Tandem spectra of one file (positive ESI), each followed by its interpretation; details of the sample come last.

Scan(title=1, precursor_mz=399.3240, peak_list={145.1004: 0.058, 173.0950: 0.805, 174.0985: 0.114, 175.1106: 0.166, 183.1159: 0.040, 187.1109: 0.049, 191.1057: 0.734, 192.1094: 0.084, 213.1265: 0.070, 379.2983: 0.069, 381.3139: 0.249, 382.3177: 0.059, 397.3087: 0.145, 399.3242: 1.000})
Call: [M+H]+ of C27H42O2; a weak lead is CC(C)CCCC(C)C1CCC2C3=C(CCC21C)C1(C)CCC(O)CC1=CC3=O or something close to it. Retention time: 15.1 min.
Ranked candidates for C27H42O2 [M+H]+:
CC(C)CCCC(C)C1CCC2C3=C(CCC21C)C1(C)CCC(O)CC1=CC3=O 44%
CC1=C(C=CC2=CCCC3(C)C2CCC3C(C)CCCC(C)C)CC(O)CC1=O 7%
none of these 49%
Peak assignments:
399.3242 = C27H43O2+ (precursor)
381.3139 = C27H41O+ (H2O lost)
213.1265 = C15H17O+
191.1057 = C12H15O2+
187.1109 = C13H15O+
183.1159 = C14H15+
175.1106 = C12H15O+
173.0950 = C12H13O+
145.1004 = C11H13+

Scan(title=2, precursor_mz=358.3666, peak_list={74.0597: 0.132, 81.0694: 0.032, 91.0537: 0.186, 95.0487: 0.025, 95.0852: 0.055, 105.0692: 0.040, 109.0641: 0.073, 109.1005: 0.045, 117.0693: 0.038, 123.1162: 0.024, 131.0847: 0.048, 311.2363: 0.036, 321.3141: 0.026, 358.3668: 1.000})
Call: C22H48NO2+; most likely C22H47NO2 as [M+H]+. No structure assigned. Retention time: 15.2 min.

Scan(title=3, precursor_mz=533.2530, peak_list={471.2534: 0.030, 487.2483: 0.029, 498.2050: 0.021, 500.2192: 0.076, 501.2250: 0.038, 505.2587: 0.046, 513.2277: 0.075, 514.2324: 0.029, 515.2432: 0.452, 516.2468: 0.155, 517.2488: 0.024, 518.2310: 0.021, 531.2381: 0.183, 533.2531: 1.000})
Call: C33H33N4O3+; most likely C33H32N4O3 as [M+H]+. No structure assigned. Likely class: Tetrapyrroles and derivatives. This scan alone may not settle the call. Retention time: 15.2 min.
Peak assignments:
533.2531 = C33H33N4O3+ (precursor)
515.2432 = C33H31N4O2+ (H2O lost)
505.2587 = C32H33N4O2+ (CO lost)
500.2192 = C32H28N4O2+•
487.2483 = C32H31N4O+ (CH2O2 lost)
471.2534 = C32H31N4+ (CH2O3 lost)

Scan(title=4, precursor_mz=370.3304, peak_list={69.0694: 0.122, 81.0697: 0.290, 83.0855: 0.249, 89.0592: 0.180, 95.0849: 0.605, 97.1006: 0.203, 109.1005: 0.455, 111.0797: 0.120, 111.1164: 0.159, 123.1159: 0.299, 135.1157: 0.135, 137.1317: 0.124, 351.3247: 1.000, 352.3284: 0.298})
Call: C22H44NO3+; most likely C22H40O3 as [M+NH4]+. No structure assigned. Retention time: 15.3 min.
Peak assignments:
137.1317 = C10H17+
135.1157 = C10H15+
123.1159 = C9H15+
111.1164 = C8H15+
111.0797 = C7H11O+
109.1005 = C8H13+
97.1006 = C7H13+
95.0849 = C7H11+
83.0855 = C6H11+
81.0697 = C6H9+
69.0694 = C5H9+

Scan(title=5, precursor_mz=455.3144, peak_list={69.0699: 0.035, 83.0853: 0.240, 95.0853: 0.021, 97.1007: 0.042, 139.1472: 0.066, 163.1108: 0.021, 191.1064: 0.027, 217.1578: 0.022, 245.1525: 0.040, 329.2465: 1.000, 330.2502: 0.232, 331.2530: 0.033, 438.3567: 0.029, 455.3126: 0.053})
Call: Best ion formula, uncertain: C29H43O4+. Retention time: 15.4 min.
Peak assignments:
455.3126 = C29H43O4+ (precursor)
329.2465 = C22H33O2+
245.1525 = C16H21O2+
139.1472 = C10H19+
97.1007 = C7H13+
83.0853 = C6H11+

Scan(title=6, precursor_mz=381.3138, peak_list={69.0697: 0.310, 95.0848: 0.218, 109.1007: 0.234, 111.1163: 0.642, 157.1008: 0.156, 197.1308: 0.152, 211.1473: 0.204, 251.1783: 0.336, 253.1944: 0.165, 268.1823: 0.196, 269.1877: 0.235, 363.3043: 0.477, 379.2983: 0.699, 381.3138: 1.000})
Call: Composition C27H41O+; not identified further. Retention time: 15.5 min.
Peak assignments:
381.3138 = C27H41O+ (precursor)
363.3043 = C27H39+ (H2O lost)
269.1877 = C19H25O+
268.1823 = C19H24O+•
253.1944 = C19H25+
251.1783 = C19H23+
211.1473 = C16H19+
197.1308 = C15H17+
157.1008 = C12H13+
111.1163 = C8H15+
109.1007 = C8H13+
95.0848 = C7H11+
69.0697 = C5H9+

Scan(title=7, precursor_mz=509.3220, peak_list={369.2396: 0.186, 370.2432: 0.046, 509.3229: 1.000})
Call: Best ion formula, uncertain: C30H46NaO5+. Another ion of the same compound would help confirm this. Retention time: 15.6 min.

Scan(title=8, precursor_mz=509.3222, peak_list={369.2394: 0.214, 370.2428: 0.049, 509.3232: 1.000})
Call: Best ion formula, uncertain: C30H46NaO5+. Another ion of the same compound would help confirm this. Retention time: 15.6 min.

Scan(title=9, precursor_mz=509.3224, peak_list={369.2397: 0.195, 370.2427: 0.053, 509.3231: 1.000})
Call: Best ion formula, uncertain: C30H46NaO5+. Another ion of the same compound would help confirm this. Retention time: 15.6 min.

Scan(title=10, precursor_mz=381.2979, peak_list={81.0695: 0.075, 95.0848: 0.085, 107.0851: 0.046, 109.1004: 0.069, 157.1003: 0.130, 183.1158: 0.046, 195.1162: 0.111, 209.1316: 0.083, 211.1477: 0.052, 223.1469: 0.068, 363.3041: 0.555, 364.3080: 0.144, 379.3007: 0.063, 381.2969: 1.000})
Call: Best ion formula, uncertain: C21H42NaO4+. Another ion of the same compound would help confirm this. Retention time: 15.6 min.

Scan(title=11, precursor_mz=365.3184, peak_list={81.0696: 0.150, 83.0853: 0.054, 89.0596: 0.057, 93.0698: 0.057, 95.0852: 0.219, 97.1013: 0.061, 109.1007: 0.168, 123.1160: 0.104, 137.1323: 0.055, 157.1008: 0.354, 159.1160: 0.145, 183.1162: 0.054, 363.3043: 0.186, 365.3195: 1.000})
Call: C27H41+; most likely C27H44O2 as [M+H-2H2O]+. No structure assigned. Likely class: Steroids and steroid derivatives. Retention time: 15.8 min.
Peak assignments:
365.3195 = C27H41+ (precursor)
183.1162 = C14H15+
159.1160 = C12H15+
157.1008 = C12H13+
137.1323 = C10H17+
123.1160 = C9H15+
109.1007 = C8H13+
97.1013 = C7H13+
95.0852 = C7H11+
93.0698 = C7H9+
83.0853 = C6H11+
81.0696 = C6H9+

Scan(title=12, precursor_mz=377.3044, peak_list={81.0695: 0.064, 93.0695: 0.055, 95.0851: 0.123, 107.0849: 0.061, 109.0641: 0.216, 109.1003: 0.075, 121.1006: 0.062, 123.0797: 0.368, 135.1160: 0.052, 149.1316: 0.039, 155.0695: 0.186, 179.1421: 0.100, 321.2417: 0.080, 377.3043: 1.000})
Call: C24H41O3+; most likely C24H40O3 as [M+H]+. No structure assigned. Retention time: 15.8 min.
Ranked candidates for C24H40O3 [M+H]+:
CCCCCc1oc(C=CCCCCCCCCC(=O)OCC)c(C)c1C (in silico) 16%
none of these 84%
Peak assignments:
377.3043 = C24H41O3+ (precursor)
321.2417 = C20H33O3+ (C4H8 lost)
179.1421 = C12H19O+
155.0695 = C8H11O3+
149.1316 = C11H17+
135.1160 = C10H15+
123.0797 = C8H11O+
121.1006 = C9H13+
109.1003 = C8H13+
109.0641 = C7H9O+
107.0849 = C8H11+
95.0851 = C7H11+
93.0695 = C7H9+
81.0695 = C6H9+

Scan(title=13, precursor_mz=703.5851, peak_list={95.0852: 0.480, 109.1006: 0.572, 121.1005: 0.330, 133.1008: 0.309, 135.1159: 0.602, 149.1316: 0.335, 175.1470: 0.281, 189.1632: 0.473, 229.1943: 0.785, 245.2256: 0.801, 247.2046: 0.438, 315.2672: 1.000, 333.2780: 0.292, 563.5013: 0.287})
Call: Ranked ion formulas (unconfirmed): C44H79O6+, score 0.63. If right, neutral C44H78O6, [M+H]+. Assuming C44H79O6+: peaks explained: 563.5013 C36H67O4+, 333.2780 C22H37O2+, 315.2672 C22H35O+, 247.2046 C17H27O+, 245.2256 C18H29+, 229.1943 C17H25+, 189.1632 C14H21+, 175.1470 C13H19+, 149.1316 C11H17+, 135.1159 C10H15+, 133.1008 C10H13+, 121.1005 C9H13+, 109.1006 C8H13+, 95.0852 C7H11+. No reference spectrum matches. Retention time: 16.0 min.

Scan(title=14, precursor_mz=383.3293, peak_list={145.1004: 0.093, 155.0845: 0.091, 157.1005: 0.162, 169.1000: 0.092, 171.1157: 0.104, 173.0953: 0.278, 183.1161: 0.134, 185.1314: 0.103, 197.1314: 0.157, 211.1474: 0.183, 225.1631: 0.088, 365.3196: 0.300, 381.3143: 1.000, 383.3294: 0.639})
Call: Composition C27H43O+; not identified further. Likely class: Steroids and steroid derivatives. Retention time: 16.1 min.
Peak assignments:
383.3294 = C27H43O+ (precursor)
365.3196 = C27H41+ (H2O lost)
225.1631 = C17H21+
211.1474 = C16H19+
197.1314 = C15H17+
185.1314 = C14H17+
183.1161 = C14H15+
173.0953 = C12H13O+
171.1157 = C13H15+
169.1000 = C13H13+
157.1005 = C12H13+
155.0845 = C12H11+
145.1004 = C11H13+

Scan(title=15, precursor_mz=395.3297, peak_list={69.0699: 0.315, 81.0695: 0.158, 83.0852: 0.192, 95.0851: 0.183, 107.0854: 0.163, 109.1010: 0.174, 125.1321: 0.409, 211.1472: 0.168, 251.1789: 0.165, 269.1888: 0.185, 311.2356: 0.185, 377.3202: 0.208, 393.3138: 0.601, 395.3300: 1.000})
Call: Composition C28H43O+; not identified further. Retention time: 16.1 min.
Peak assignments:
395.3300 = C28H43O+ (precursor)
377.3202 = C28H41+ (H2O lost)
311.2356 = C22H31O+ (C6H12 lost)
269.1888 = C19H25O+
251.1789 = C19H23+
211.1472 = C16H19+
125.1321 = C9H17+
109.1010 = C8H13+
107.0854 = C8H11+
95.0851 = C7H11+
83.0852 = C6H11+
81.0695 = C6H9+
69.0699 = C5H9+

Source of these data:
Species: Discodermia (sponge)
Extract: dichloromethane-methanol (1:1)
Setting: Solomon Islands
Material: frozen sponge tissue
Method: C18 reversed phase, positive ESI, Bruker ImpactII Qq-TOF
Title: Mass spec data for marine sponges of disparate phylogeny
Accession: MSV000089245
